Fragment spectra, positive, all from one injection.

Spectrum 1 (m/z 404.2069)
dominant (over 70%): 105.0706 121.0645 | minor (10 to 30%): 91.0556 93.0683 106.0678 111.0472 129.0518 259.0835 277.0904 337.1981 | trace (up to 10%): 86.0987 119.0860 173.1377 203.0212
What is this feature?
The ion is C23H26N5O2+. Confidence 0.92. RT 5.4 min.
Fragment ions: m/z 105.0706 C8H9+ | m/z 119.0860 C9H11+ | m/z 121.0645 C8H9O+
Candidates for C23H27N5O3 [M+H-H2O]+, with the chance of each: Prazobind, COc1cc2nc(N3CCN(C(=O)C4=CC5C=CC4CC5)CC3)nc(N)c2cc1OC: 30% | other: 70%

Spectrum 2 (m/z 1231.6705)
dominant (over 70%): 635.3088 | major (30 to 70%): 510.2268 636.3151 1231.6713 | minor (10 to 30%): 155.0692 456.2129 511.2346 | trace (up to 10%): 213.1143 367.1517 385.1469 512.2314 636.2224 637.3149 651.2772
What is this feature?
No formula scored well. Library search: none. RT 5.5 min.

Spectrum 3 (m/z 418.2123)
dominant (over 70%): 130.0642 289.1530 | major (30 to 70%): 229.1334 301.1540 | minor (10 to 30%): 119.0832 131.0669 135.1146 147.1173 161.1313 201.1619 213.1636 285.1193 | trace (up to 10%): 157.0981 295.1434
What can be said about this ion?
Likely formula C25H27N3O3 ([M+H]+, ion C25H28N3O3+). Confidence 0.87. RT 5.6 min.
Fragment ions: m/z 130.0642 C9H8N+ | m/z 147.1173 C11H15+ | m/z 161.1313 C12H17+ | m/z 213.1636 C16H21+ | m/z 229.1334 C14H17N2O+ | m/z 289.1530 C16H21N2O3+ | m/z 295.1434 C18H19N2O2+ | m/z 301.1540 C17H21N2O3+

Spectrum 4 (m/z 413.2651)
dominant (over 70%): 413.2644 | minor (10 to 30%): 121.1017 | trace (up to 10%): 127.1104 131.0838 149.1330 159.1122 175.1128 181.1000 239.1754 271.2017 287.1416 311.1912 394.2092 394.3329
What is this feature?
Ion formula probably C24H38NaO4+. RT 5.6 min.

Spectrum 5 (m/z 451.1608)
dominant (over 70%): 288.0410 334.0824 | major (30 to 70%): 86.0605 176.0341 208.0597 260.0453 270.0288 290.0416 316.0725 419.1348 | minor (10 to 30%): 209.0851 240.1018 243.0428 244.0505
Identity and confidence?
Tentatively N-acetylamlodipine, CCOC(=O)C1=C(COCCNC(C)=O)NC(C)=C(C(=O)OC)C1c1ccccc1Cl or a related isomer (C22H27ClN2O6, [M+H]+). Confidence 0.51. RT 5.6 min.
Fragment ions: m/z 86.0605 C4H8NO+ | m/z 176.0341 C9H6NO3+ | m/z 208.0597 C10H10NO4+ | m/z 240.1018 C15H14NO2+ | m/z 260.0453 C11H13ClO5+• | m/z 270.0288 C12H11ClO5+• | m/z 288.0410 C15H11ClNO3+ | m/z 290.0416 C11H13ClNO6+ | m/z 316.0725 C17H15ClNO3+ | m/z 334.0824 C17H17ClNO4+ | m/z 419.1348 C21H24ClN2O5+
Candidates for C22H27ClN2O6 [M+H]+, with the chance of each: N-acetylamlodipine, CCOC(=O)C1=C(COCCNC(C)=O)NC(C)=C(C(=O)OC)C1c1ccccc1Cl: 44% | other: 56%

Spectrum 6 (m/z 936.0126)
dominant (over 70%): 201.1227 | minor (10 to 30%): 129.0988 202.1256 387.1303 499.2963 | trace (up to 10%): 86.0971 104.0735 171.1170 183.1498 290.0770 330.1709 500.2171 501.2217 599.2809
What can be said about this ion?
Fragments with one fitting formula: 171.1170 C13H15+, 86.0971 C5H12N+. No formula scored well. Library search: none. RT 5.7 min.

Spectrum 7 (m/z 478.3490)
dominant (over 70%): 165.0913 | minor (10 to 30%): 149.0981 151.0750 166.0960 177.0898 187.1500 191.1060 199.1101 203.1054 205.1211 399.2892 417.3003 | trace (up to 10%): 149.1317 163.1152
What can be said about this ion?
The ion is C28H48NO5+. A better scan would help confirm this. Confidence 0.92. RT 5.8 min.
Fragment ions: m/z 149.1317 C11H17+ | m/z 151.0750 C9H11O2+ | m/z 165.0913 C10H13O2+ | m/z 177.0898 C11H13O2+ | m/z 191.1060 C12H15O2+ | m/z 203.1054 C13H15O2+ | m/z 205.1211 C13H17O2+ | m/z 399.2892 C26H39O3+ | m/z 417.3003 C26H41O4+

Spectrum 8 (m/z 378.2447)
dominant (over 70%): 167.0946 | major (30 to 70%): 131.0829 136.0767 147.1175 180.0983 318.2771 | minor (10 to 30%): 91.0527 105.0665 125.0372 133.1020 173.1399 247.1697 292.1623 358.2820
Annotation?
Ion formula probably C22H36NO2S+. RT 5.8 min.

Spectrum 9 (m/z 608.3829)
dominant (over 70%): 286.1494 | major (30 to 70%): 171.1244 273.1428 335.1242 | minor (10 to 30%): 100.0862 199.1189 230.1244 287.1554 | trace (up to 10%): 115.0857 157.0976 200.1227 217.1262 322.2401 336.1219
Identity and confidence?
Fragments with one fitting formula: 115.0857 C5H11N2O+, 100.0862 C4H10N3+. No formula scored well. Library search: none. RT 5.9 min.

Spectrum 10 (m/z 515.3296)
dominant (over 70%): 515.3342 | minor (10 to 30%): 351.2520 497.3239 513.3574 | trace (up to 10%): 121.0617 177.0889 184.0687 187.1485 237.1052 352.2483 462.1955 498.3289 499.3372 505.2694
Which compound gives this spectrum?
Ion formula probably C29H48NaO6+. A better scan would help confirm this. RT 6.3 min.

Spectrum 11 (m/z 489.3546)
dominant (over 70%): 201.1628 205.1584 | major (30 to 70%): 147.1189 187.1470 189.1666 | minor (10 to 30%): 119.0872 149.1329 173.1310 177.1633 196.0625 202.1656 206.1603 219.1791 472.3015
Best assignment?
Ion formula probably C30H49O5+. Another ion of the same compound would help confirm this. RT 6.3 min.

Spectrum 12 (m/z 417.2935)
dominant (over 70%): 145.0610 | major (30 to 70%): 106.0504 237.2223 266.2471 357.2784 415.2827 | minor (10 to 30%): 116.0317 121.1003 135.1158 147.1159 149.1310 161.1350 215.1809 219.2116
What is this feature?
Fragments with one fitting formula: 147.1159 C11H15+, 135.1158 C10H15+, 121.1003 C9H13+, 106.0504 C3H8NO3+. No formula scored well. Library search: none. RT 6.8 min.

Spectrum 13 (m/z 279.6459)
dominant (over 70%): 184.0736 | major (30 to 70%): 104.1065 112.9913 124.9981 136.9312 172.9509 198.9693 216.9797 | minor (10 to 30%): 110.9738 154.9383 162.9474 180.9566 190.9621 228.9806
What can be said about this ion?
No formula scored well. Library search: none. RT 6.9 min.

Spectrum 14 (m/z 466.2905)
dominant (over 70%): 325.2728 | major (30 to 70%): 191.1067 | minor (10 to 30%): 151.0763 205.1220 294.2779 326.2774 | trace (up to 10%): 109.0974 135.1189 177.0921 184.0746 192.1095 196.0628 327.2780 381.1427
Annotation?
The ion is C22H45NO7P+. Likely class: Glycerophospholipids. A better scan would help confirm this. Confidence 0.96. RT 6.9 min.
Fragment ions: m/z 184.0746 C12H10NO+ | m/z 191.1067 C12H15O2+ | m/z 205.1220 C13H17O2+ | m/z 294.2779 C19H36NO+ | m/z 325.2728 C20H37O3+

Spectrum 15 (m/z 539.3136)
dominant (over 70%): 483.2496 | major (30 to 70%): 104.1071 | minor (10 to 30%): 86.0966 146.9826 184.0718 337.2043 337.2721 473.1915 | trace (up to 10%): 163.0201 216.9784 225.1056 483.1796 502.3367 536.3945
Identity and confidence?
Fragments with one fitting formula: 104.1071 C5H14NO+, 86.0966 C5H12N+. Commonly read as 104.1071 (choline), though other structures fit. No formula scored well. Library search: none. RT 6.9 min.

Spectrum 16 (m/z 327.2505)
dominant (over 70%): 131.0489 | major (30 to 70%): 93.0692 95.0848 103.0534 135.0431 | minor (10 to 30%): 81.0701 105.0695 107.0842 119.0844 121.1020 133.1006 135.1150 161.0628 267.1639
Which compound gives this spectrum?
Ion formula probably C19H35O4+. A better scan would help confirm this. Confidence 0.84. RT 7.4 min.
Fragment ions: m/z 81.0701 C6H9+ | m/z 93.0692 C7H9+ | m/z 95.0848 C7H11+ | m/z 103.0534 C8H7+ | m/z 105.0695 C8H9+ | m/z 119.0844 C9H11+ | m/z 121.1020 C9H13+ | m/z 131.0489 C9H7O+ | m/z 133.1006 C10H13+ | m/z 135.0431 C8H7O2+
Candidates for C19H34O4 [M+H]+, with the chance of each: Avocadyne Acetate, C#CCCCCCCCCCCCC(O)CC(O)COC(C)=O: 24% | 1,2-dihydroxyheptadec-16-yn-4-yl acetate, C#CCCCCCCCCCCCC(CC(O)CO)OC(C)=O: 3% | other: 73%

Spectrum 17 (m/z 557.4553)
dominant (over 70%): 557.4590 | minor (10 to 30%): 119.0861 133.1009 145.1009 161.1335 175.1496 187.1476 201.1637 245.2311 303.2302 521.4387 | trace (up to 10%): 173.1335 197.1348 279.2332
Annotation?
Fragments with one fitting formula: 145.1009 C11H13+, 133.1009 C10H13+, 119.0861 C9H11+. No formula scored well. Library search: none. RT 7.6 min.

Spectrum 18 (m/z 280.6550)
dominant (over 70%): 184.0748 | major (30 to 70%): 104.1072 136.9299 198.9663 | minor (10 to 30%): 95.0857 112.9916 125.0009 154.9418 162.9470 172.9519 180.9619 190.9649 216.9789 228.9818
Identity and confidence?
Reads as inorganic or metal-containing ion. A better scan would help confirm this. Confidence 0.72. RT 7.7 min.

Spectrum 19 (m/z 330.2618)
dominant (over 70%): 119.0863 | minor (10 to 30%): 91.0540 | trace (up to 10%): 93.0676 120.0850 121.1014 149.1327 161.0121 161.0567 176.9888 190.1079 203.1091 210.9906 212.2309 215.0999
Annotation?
Fragments with one fitting formula: 121.1014 C9H13+, 91.0540 C7H7+. No formula scored well. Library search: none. RT 7.8 min.

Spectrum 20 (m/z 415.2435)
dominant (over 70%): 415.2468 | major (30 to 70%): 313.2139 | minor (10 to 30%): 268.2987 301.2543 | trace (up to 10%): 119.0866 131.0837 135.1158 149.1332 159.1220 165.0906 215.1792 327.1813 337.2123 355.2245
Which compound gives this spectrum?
Ion formula probably C23H36NaO5+. A better scan would help confirm this. Confidence 0.81. RT 7.9 min.
Fragment ions: m/z 135.1158 C10H15+ | m/z 149.1332 C11H17+ | m/z 165.0906 C10H13O2+ | m/z 215.1792 C16H23+ | m/z 313.2139 C19H30NaO2+ | m/z 337.2123 C21H30NaO2+ | m/z 355.2245 C21H32NaO3+ | m/z 415.2468 C23H36NaO5+ (precursor)

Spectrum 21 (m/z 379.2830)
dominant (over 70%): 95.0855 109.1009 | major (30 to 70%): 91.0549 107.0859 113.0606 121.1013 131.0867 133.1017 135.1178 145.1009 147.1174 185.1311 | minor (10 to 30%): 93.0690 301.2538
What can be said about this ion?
The ion is C23H39O4+. A better scan would help confirm this. RT 8.0 min.

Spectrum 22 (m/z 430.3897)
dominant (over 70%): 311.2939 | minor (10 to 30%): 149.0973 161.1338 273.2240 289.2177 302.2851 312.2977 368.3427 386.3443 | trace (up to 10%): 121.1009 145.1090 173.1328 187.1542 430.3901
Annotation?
Ion formula probably C25H52NO4+. A better scan would help confirm this. RT 8.6 min.

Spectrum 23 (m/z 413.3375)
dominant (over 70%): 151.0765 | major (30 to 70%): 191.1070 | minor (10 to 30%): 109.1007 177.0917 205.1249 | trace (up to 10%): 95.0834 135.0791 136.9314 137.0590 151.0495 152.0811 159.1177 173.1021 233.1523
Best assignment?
Ion formula probably C28H45O2+. A better scan would help confirm this. RT 8.6 min.

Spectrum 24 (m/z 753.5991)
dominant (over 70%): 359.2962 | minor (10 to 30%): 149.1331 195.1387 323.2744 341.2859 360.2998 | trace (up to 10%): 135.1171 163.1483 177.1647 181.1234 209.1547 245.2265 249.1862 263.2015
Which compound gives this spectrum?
Ion formula probably C48H81O6+. Another ion of the same compound would help confirm this. RT 8.8 min.

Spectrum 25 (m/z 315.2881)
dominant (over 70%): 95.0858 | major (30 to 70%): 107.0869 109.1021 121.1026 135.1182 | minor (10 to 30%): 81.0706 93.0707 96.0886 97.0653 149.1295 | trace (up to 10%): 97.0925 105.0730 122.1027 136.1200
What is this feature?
Fragments with one fitting formula: 97.0653 C6H9O+, 95.0858 C7H11+. No formula scored well. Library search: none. RT 9.0 min.

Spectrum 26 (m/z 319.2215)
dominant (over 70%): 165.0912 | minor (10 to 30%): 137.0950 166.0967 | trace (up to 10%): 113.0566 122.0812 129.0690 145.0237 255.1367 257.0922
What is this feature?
Fragments with one fitting formula: 122.0812 C4H12NO3+. Formula candidates: C15H31N2O5+ (score 0.18, explains 50%). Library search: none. RT 9.5 min.

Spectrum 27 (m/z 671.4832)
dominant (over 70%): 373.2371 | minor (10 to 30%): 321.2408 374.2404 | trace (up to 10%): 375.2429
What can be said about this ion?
Formula candidates: C39H68NaO7+ (score 0.32, explains 92%). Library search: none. RT 9.5 min.

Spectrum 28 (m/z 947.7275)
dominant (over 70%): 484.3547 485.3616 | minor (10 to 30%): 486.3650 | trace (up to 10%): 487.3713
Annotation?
Ion formula probably C58H100NaO8+. Another ion of the same compound would help confirm this. Confidence 0.74. RT 9.6 min.
Fragment ions: m/z 484.3547 C31H48O4+•

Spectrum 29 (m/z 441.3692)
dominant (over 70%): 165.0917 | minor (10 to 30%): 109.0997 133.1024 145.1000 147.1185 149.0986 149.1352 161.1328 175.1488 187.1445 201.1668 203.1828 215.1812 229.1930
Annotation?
[M+H]+ of C30H48O2; best candidate, uncertain: Soyaspongenol C, CC1(C)C=CC2(C)CCC3(C)C(=CCC4C5(C)CCC(O)C(C)(CO)C5CCC43C)C2C1. RT 9.6 min.

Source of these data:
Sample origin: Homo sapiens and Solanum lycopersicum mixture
Mass spectrometer: maXis
Material: mixture of human serum (NIST SRM 1950), human fecal extracts and tomato seedling extract
Extract: 70/30 methanol/water, SPE Oasis HLB
Serum percent: 0
Data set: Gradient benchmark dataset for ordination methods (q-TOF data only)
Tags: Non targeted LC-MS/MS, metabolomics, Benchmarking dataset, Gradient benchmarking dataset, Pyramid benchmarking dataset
